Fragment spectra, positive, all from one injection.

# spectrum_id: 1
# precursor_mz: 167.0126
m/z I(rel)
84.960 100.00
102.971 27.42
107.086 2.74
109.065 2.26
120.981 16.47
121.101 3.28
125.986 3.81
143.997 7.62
Reads as inorganic or metal-containing ion. (p = 0.80). Eluted at 4.6 min.

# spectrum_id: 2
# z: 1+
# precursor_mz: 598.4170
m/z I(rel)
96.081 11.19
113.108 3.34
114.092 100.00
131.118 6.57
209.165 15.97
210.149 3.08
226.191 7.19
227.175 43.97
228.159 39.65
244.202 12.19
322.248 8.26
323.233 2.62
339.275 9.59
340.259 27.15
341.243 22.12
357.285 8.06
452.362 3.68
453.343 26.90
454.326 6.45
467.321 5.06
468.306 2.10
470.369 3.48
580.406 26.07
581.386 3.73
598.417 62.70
C30H56N5O7+; most likely C30H55N5O7 as [M+H]+. No structure assigned. (p = 0.82). Eluted at 4.6 min.
Assigned peaks: m/z 96.081 C6H10N+; m/z 114.092 C6H12NO+; m/z 131.118 C6H15N2O+; m/z 209.165 C12H21N2O+; m/z 226.191 C12H24N3O+; m/z 227.175 C12H23N2O2+; m/z 228.159 C12H22NO3+; m/z 244.202 C12H26N3O2+; m/z 339.275 C18H35N4O2+; m/z 341.243 C16H31N5O3+•; m/z 580.406 C30H54N5O6+ loss of H2O; m/z 598.417 C30H56N5O7+ (precursor)
Chance of each structure for C30H55N5O7 [M+H]+: NC(=O)CCCCCNC(=O)CCCCCNC(=O)CCCCCNC(=O)CCCCCNC(=O)CCCCC(=O)O (in silico): 0.10; other: 0.90

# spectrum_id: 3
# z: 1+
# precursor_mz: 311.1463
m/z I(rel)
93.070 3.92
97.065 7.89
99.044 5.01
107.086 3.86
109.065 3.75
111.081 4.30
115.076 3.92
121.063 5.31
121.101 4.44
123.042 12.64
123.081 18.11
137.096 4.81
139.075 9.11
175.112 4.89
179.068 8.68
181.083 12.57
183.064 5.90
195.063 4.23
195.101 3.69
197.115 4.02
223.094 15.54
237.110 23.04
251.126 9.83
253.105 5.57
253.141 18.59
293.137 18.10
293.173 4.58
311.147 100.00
C14H24NaO6+; most likely C14H24O6 as [M+Na]+. No structure assigned. (p = 0.81). Eluted at 4.7 min.
Assigned peaks: m/z 93.070 C7H9+; m/z 97.065 C6H9O+; m/z 99.044 C5H7O2+; m/z 107.086 C8H11+; m/z 109.065 C7H9O+; m/z 111.081 C7H11O+; m/z 115.076 C6H11O2+; m/z 121.063 C6H10NaO+; m/z 123.042 C5H8NaO2+; m/z 139.075 C8H11O2+; m/z 175.112 C12H15O+; m/z 179.068 C8H12NaO3+; m/z 181.083 C8H14NaO3+; m/z 183.064 C7H12NaO4+; m/z 195.063 C8H12NaO4+; m/z 197.115 C9H18NaO3+; m/z 223.094 C10H16NaO4+ loss of C4H8O2; m/z 237.110 C11H18NaO4+ loss of C3H6O2; m/z 251.126 C12H20NaO4+ loss of C2H4O2; m/z 253.105 C11H18NaO5+ loss of C3H6O; m/z 253.141 C12H22NaO4+ loss of C2H2O2; m/z 293.137 C14H22NaO5+ loss of H2O; m/z 311.147 C14H24NaO6+ (precursor)

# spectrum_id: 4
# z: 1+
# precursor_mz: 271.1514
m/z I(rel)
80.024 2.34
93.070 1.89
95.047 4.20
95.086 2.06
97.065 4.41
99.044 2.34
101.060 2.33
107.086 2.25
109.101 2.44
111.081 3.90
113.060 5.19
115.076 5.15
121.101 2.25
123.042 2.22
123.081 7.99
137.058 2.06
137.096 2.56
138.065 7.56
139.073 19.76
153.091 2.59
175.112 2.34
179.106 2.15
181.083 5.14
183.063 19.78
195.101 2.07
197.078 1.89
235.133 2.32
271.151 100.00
Small ions: 115.076 C6H11O2+, 109.101 C8H13+, 107.086 C8H11+, 101.060 C5H9O2+, 95.086 C7H11+, 93.070 C7H9+. Candidate ion formulas, none certain: C12H24NaO5+ (score 0.30, explains 91%). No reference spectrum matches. Eluted at 4.7 min.

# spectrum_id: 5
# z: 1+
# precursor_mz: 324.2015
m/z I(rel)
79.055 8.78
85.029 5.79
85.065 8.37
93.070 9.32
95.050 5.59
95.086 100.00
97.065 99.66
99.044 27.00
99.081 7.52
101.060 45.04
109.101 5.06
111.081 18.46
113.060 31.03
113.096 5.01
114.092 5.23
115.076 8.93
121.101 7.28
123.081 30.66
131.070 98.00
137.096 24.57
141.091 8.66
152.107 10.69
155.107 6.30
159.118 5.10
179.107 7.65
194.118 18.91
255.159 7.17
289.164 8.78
C14H30NO7+; most likely C14H26O7 as [M+NH4]+. No structure assigned. (p = 0.89). Eluted at 4.8 min.
Assigned peaks: m/z 79.055 C6H7+; m/z 85.029 C4H5O2+; m/z 85.065 C5H9O+; m/z 93.070 C7H9+; m/z 95.050 C6H7O+; m/z 95.086 C7H11+; m/z 97.065 C6H9O+; m/z 99.044 C5H7O2+; m/z 99.081 C6H11O+; m/z 101.060 C5H9O2+; m/z 109.101 C8H13+; m/z 111.081 C7H11O+; m/z 113.060 C6H9O2+; m/z 113.096 C7H13O+; m/z 115.076 C6H11O2+; m/z 131.070 C6H11O3+; m/z 141.091 C8H13O2+; m/z 152.107 C9H14NO+; m/z 155.107 C9H15O2+; m/z 159.118 C12H15+; m/z 179.107 C11H15O2+; m/z 194.118 C11H16NO2+; m/z 289.164 C14H25O6+ loss of H2O + NH3

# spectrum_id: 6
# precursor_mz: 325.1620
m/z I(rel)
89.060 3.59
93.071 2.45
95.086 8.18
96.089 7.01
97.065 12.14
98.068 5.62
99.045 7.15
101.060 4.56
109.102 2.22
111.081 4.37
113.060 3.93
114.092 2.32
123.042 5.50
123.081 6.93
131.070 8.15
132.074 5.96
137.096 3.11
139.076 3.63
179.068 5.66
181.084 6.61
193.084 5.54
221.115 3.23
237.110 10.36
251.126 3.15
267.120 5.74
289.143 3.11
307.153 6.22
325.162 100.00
Best ion formula, uncertain: C15H26NaO6+. (p = 0.58). Eluted at 4.8 min.
Assigned peaks: m/z 89.060 C4H9O2+; m/z 93.071 C7H9+; m/z 95.086 C7H11+; m/z 97.065 C6H9O+; m/z 99.045 C5H7O2+; m/z 101.060 C5H9O2+; m/z 109.102 C8H13+; m/z 111.081 C7H11O+; m/z 113.060 C6H9O2+; m/z 123.042 C5H8NaO2+; m/z 131.070 C6H11O3+; m/z 139.076 C8H11O2+; m/z 179.068 C8H12NaO3+; m/z 181.084 C8H14NaO3+; m/z 193.084 C9H14NaO3+; m/z 221.115 C11H18NaO3+; m/z 237.110 C11H18NaO4+ loss of C4H8O2; m/z 251.126 C12H20NaO4+ loss of C3H6O2; m/z 267.120 C12H20NaO5+ loss of C3H6O; m/z 307.153 C15H24NaO5+ loss of H2O; m/z 325.162 C15H26NaO6+ (precursor)

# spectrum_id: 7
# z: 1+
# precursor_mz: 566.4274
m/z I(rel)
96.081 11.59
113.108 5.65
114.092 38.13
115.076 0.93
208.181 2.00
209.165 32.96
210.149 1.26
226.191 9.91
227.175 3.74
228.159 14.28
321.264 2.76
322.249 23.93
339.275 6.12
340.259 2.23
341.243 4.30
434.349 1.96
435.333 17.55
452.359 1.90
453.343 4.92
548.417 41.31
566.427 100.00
[M+H]+ of C30H55N5O5; best candidate, uncertain: O=C1CCCCCNC(=O)CCCCCNC(=O)CCCCCNC(=O)CCCCCNC(=O)CCCCCN1. (p = 0.58). Eluted at 4.8 min.
Assigned peaks: m/z 96.081 C6H10N+; m/z 113.108 C6H13N2+; m/z 114.092 C6H12NO+; m/z 208.181 C12H22N3+; m/z 209.165 C12H21N2O+; m/z 226.191 C12H24N3O+; m/z 227.175 C12H23N2O2+; m/z 228.159 C12H22NO3+; m/z 321.264 C17H37O5+; m/z 339.275 C18H35N4O2+; m/z 341.243 C16H31N5O3+•; m/z 434.349 C24H44N5O2+; m/z 435.333 C24H43N4O3+; m/z 452.359 C24H46N5O3+; m/z 453.343 C24H45N4O4+; m/z 548.417 C30H54N5O4+ loss of H2O; m/z 566.427 C30H56N5O5+ (precursor)
Chance of each structure for C30H55N5O5 [M+H]+: O=C1CCCCCNC(=O)CCCCCNC(=O)CCCCCNC(=O)CCCCCNC(=O)CCCCCN1: 0.58; other: 0.42

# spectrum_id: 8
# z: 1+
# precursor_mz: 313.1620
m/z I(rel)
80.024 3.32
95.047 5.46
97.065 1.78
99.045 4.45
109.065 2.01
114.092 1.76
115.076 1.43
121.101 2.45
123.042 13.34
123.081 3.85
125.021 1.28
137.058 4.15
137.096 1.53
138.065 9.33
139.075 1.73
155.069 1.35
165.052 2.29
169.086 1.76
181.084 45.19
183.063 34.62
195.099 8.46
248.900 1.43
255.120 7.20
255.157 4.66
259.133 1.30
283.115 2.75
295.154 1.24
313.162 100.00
C14H26NaO6+; most likely C14H26O6 as [M+Na]+. No structure assigned. (p = 0.86). Eluted at 4.8 min.
Assigned peaks: m/z 95.047 C4H8NaO+; m/z 99.045 C5H7O2+; m/z 109.065 C7H9O+; m/z 123.042 C5H8NaO2+; m/z 137.058 C6H10NaO2+; m/z 165.052 C7H10NaO3+; m/z 181.084 C8H14NaO3+; m/z 183.063 C7H12NaO4+; m/z 195.099 C9H16NaO3+; m/z 255.120 C11H20NaO5+ loss of C3H6O; m/z 255.157 C12H24NaO4+ loss of C2H2O2; m/z 283.115 C12H20NaO6+ loss of C2H6; m/z 313.162 C14H26NaO6+ (precursor)

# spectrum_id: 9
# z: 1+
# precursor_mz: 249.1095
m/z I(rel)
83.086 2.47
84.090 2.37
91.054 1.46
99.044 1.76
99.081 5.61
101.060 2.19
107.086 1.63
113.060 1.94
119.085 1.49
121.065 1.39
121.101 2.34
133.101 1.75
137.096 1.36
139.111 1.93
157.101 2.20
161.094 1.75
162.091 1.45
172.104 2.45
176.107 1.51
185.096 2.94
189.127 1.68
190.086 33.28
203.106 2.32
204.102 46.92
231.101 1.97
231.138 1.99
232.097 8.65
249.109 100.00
The ion is C12H18NaO4+. This ion alone may not settle the call. Eluted at 4.9 min.

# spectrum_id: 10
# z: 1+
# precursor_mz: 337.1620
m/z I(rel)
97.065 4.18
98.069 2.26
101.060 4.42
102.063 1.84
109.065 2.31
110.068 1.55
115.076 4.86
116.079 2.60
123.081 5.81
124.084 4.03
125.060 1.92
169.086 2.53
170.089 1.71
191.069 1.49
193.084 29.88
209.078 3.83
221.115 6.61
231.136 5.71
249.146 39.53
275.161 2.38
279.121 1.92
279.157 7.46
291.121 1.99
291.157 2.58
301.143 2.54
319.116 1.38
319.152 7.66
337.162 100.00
C16H26NaO6+; most likely C16H26O6 as [M+Na]+. No structure assigned. (p = 0.86). Eluted at 5.0 min.
Assigned peaks: m/z 97.065 C6H9O+; m/z 101.060 C5H9O2+; m/z 109.065 C7H9O+; m/z 115.076 C6H11O2+; m/z 125.060 C7H9O2+; m/z 169.086 C9H13O3+; m/z 193.084 C9H14NaO3+; m/z 209.078 C9H14NaO4+; m/z 221.115 C11H18NaO3+; m/z 231.136 C13H20NaO2+; m/z 249.146 C13H22NaO3+ loss of C3H4O3; m/z 279.121 C13H20NaO5+ loss of C3H6O; m/z 279.157 C14H24NaO4+ loss of C2H2O2; m/z 291.121 C14H20NaO5+ loss of C2H6O; m/z 291.157 C15H24NaO4+ loss of CH2O2; m/z 319.152 C16H24NaO5+ loss of H2O; m/z 337.162 C16H26NaO6+ (precursor)

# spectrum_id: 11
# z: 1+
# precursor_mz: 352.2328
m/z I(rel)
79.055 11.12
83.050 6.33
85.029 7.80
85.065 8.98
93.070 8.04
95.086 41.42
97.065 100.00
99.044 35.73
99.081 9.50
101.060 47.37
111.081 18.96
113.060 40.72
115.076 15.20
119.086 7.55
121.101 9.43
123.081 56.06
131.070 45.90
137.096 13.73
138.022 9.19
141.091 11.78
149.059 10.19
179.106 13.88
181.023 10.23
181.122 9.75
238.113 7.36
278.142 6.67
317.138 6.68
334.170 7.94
C16H34NO7+; most likely C16H30O7 as [M+NH4]+. No structure assigned. (p = 0.82). Eluted at 5.1 min.
Assigned peaks: m/z 79.055 C6H7+; m/z 83.050 C5H7O+; m/z 85.029 C4H5O2+; m/z 85.065 C5H9O+; m/z 93.070 C7H9+; m/z 95.086 C7H11+; m/z 97.065 C6H9O+; m/z 99.044 C5H7O2+; m/z 99.081 C6H11O+; m/z 101.060 C5H9O2+; m/z 111.081 C7H11O+; m/z 113.060 C6H9O2+; m/z 115.076 C6H11O2+; m/z 119.086 C9H11+; m/z 131.070 C6H11O3+; m/z 141.091 C8H13O2+; m/z 149.059 C9H9O2+; m/z 179.106 C11H15O2+; m/z 181.122 C11H17O2+

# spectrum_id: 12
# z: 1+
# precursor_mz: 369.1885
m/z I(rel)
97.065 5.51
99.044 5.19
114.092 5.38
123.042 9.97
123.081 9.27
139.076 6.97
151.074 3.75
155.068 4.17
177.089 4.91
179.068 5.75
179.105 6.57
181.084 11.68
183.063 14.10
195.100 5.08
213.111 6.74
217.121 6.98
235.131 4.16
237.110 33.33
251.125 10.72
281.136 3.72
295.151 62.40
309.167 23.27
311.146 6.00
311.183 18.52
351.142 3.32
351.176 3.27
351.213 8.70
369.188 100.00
Best ion formula, uncertain: C17H30NaO7+. (p = 0.59). Eluted at 5.1 min.
Assigned peaks: m/z 97.065 C6H9O+; m/z 99.044 C5H7O2+; m/z 123.042 C5H8NaO2+; m/z 139.076 C8H11O2+; m/z 155.068 C6H12NaO3+; m/z 177.089 C9H14NaO2+; m/z 179.068 C8H12NaO3+; m/z 179.105 C9H16NaO2+; m/z 181.084 C8H14NaO3+; m/z 183.063 C7H12NaO4+; m/z 195.100 C9H16NaO3+; m/z 213.111 C9H18NaO4+; m/z 217.121 C12H18NaO2+; m/z 235.131 C12H20NaO3+; m/z 237.110 C11H18NaO4+; m/z 281.136 C13H22NaO5+ loss of C4H8O2; m/z 295.151 C14H24NaO5+ loss of C3H6O2; m/z 309.167 C15H26NaO5+ loss of C2H4O2; m/z 311.146 C14H24NaO6+ loss of C3H6O; m/z 311.183 C15H28NaO5+ loss of C2H2O2; m/z 369.188 C17H30NaO7+ (precursor)

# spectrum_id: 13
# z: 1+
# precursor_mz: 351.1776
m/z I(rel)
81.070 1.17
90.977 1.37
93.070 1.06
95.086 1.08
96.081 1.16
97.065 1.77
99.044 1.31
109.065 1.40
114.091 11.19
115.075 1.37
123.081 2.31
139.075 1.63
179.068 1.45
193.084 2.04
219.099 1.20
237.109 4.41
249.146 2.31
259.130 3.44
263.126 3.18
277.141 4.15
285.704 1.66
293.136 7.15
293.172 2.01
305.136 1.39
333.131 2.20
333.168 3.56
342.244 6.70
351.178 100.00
Best ion formula, uncertain: C17H28NaO6+. The call may need more than this one scan. (p = 0.58). Eluted at 5.2 min.
Assigned peaks: m/z 81.070 C6H9+; m/z 93.070 C7H9+; m/z 95.086 C7H11+; m/z 97.065 C6H9O+; m/z 99.044 C5H7O2+; m/z 109.065 C7H9O+; m/z 115.075 C6H11O2+; m/z 139.075 C8H11O2+; m/z 179.068 C8H12NaO3+; m/z 193.084 C9H14NaO3+; m/z 219.099 C11H16NaO3+; m/z 237.109 C11H18NaO4+; m/z 249.146 C13H22NaO3+; m/z 259.130 C14H20NaO3+ loss of C3H8O3; m/z 263.126 C13H20NaO4+ loss of C4H8O2; m/z 277.141 C14H22NaO4+ loss of C3H6O2; m/z 293.136 C14H22NaO5+ loss of C3H6O; m/z 293.172 C15H26NaO4+ loss of C2H2O2; m/z 305.136 C15H22NaO5+ loss of C2H6O; m/z 333.168 C17H26NaO5+ loss of H2O; m/z 351.178 C17H28NaO6+ (precursor)

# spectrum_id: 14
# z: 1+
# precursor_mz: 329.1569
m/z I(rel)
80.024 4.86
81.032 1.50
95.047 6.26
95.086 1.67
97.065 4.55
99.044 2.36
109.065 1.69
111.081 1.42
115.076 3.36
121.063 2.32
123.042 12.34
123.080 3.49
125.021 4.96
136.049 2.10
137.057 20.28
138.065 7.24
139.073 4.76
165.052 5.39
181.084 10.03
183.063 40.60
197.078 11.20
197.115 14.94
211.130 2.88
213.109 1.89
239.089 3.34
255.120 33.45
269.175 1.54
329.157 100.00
C14H26NaO7+; most likely C14H26O7 as [M+Na]+. No structure assigned. This scan alone may not settle the call. (p = 0.77). Eluted at 5.2 min.
Assigned peaks: m/z 95.047 C4H8NaO+; m/z 95.086 C7H11+; m/z 97.065 C6H9O+; m/z 99.044 C5H7O2+; m/z 109.065 C7H9O+; m/z 115.076 C6H11O2+; m/z 121.063 C6H10NaO+; m/z 123.042 C5H8NaO2+; m/z 125.021 C4H6NaO3+; m/z 137.057 C6H10NaO2+; m/z 139.073 C6H12NaO2+; m/z 165.052 C7H10NaO3+; m/z 181.084 C8H14NaO3+; m/z 183.063 C7H12NaO4+; m/z 197.078 C8H14NaO4+; m/z 197.115 C9H18NaO3+; m/z 211.130 C10H20NaO3+; m/z 239.089 C10H16NaO5+ loss of C4H10O2; m/z 255.120 C11H20NaO5+ loss of C3H6O2; m/z 329.157 C14H26NaO7+ (precursor)

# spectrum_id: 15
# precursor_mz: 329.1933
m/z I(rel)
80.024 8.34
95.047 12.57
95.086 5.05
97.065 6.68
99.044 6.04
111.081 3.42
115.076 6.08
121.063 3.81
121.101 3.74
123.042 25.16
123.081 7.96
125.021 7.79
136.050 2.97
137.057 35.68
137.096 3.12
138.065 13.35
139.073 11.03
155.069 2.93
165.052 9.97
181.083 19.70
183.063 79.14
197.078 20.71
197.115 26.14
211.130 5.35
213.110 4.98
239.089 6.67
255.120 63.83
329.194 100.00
Best ion formula, uncertain: C15H30NaO6+. (p = 0.54). Eluted at 5.3 min.
Assigned peaks: m/z 95.047 C4H8NaO+; m/z 95.086 C7H11+; m/z 97.065 C6H9O+; m/z 99.044 C5H7O2+; m/z 111.081 C7H11O+; m/z 115.076 C6H11O2+; m/z 121.063 C6H10NaO+; m/z 123.042 C5H8NaO2+; m/z 125.021 C4H6NaO3+; m/z 137.057 C6H10NaO2+; m/z 139.073 C6H12NaO2+; m/z 181.083 C8H14NaO3+; m/z 183.063 C7H12NaO4+; m/z 197.078 C8H14NaO4+; m/z 197.115 C9H18NaO3+; m/z 211.130 C10H20NaO3+; m/z 213.110 C9H18NaO4+; m/z 255.120 C11H20NaO5+ loss of C4H10O; m/z 329.194 C15H30NaO6+ (precursor)

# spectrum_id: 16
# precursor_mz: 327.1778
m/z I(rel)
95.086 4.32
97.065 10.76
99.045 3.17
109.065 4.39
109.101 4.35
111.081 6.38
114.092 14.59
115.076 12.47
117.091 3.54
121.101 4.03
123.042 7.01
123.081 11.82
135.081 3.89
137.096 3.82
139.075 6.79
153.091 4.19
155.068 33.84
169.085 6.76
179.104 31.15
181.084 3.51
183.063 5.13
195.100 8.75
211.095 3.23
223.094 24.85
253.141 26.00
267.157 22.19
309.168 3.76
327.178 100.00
Neutral losses: H2O to 309.168, C2H4O2 to 267.157. Small ions: 135.081 C9H11O+, 117.091 C6H13O2+, 115.076 C6H11O2+, 114.092 C6H12NO+, 111.081 C7H11O+, 109.101 C8H13+, 109.065 C7H9O+, 99.045 C5H7O2+, 97.065 C6H9O+, 95.086 C7H11+. No formula scored well. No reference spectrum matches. Eluted at 5.3 min.

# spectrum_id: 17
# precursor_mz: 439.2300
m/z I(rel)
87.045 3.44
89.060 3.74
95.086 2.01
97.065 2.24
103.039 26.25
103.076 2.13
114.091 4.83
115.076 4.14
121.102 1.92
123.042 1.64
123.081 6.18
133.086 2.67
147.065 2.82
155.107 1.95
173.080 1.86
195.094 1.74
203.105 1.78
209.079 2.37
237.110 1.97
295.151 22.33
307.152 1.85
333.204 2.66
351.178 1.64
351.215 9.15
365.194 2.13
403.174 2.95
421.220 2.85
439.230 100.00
Best ion formula, uncertain: C21H36NaO8+. (p = 0.58). Eluted at 5.3 min.
Assigned peaks: m/z 87.045 C4H7O2+; m/z 89.060 C4H9O2+; m/z 95.086 C7H11+; m/z 97.065 C6H9O+; m/z 103.039 C4H7O3+; m/z 103.076 C5H11O2+; m/z 115.076 C6H11O2+; m/z 123.042 C5H8NaO2+; m/z 133.086 C6H13O3+; m/z 147.065 C6H11O4+; m/z 155.107 C9H15O2+; m/z 203.105 C11H16NaO2+; m/z 209.079 C9H14NaO4+; m/z 237.110 C11H18NaO4+; m/z 295.151 C14H24NaO5+; m/z 307.152 C15H24NaO5+; m/z 333.204 C18H30NaO4+; m/z 351.178 C17H28NaO6+ loss of C4H8O2; m/z 351.215 C18H32NaO5+ loss of C3H4O3; m/z 365.194 C18H30NaO6+ loss of C3H6O2; m/z 421.220 C21H34NaO7+ loss of H2O; m/z 439.230 C21H36NaO8+ (precursor)

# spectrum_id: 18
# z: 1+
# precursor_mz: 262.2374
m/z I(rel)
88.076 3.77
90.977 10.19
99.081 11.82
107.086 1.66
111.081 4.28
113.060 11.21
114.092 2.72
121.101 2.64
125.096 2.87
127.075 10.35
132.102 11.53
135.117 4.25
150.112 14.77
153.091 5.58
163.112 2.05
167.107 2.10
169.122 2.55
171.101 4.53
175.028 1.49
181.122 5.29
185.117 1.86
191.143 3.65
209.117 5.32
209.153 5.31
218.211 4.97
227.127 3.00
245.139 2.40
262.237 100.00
C14H32NO3+; most likely C14H31NO3 as [M+H]+. No structure assigned. (p = 0.73). Eluted at 5.4 min.
Assigned peaks: m/z 88.076 C4H10NO+; m/z 99.081 C6H11O+; m/z 107.086 C8H11+; m/z 111.081 C7H11O+; m/z 113.060 C6H9O2+; m/z 114.092 C6H12NO+; m/z 125.096 C8H13O+; m/z 127.075 C7H11O2+; m/z 132.102 C6H14NO2+; m/z 135.117 C10H15+; m/z 150.112 C6H16NO3+; m/z 218.211 C12H28NO2+ loss of C2H4O; m/z 262.237 C14H32NO3+ (precursor)

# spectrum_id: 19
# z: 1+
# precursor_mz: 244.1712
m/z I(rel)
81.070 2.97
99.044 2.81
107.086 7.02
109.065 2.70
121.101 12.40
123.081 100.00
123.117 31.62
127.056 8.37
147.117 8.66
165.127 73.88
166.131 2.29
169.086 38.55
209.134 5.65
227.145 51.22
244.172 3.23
Neutral losses: NH3 to 227.145. Small ions: 165.127 C11H17O+, 147.117 C11H15+, 123.117 C9H15+, 107.086 C8H11+. No formula scored well. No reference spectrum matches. Eluted at 5.4 min.

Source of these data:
Source given for the study: environmental samples
MS platform: Q Exactive
Method: positive mode
Title: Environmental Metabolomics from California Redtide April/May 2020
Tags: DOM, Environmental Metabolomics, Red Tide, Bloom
